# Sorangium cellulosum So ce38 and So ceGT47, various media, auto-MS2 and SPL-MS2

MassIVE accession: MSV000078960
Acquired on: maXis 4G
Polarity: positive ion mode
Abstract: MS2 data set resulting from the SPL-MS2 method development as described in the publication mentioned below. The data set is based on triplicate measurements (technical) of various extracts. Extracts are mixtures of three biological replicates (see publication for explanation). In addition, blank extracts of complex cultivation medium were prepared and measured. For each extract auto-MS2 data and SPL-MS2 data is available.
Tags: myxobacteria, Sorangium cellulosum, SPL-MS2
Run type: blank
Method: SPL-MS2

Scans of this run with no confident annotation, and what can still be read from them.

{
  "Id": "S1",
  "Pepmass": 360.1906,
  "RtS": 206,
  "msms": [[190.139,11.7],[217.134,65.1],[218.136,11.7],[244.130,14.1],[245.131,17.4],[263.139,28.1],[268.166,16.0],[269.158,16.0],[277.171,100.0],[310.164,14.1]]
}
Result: Candidate ion formulas, none certain: C17H31NO5P+ (78% of fragment height).

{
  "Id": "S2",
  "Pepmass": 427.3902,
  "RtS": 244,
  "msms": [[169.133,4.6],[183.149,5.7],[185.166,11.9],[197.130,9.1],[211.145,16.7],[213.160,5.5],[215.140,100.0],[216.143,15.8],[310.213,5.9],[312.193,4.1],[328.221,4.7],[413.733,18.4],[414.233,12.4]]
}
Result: Candidate ion formulas, none certain: C25H51N2O3+ (46% of fragment height).

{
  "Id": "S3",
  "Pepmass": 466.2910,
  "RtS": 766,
  "msms": [[294.279,100.0,"C19H36NO+ (C3H9O6P lost)"],[295.282,22.3],[296.283,4.9],[325.275,11.4,"C20H37O3+ (C2H8NO4P lost)"]]
}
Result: Likely the lipid LPE 17:1 (C22H44NO7P, [M+H]+).
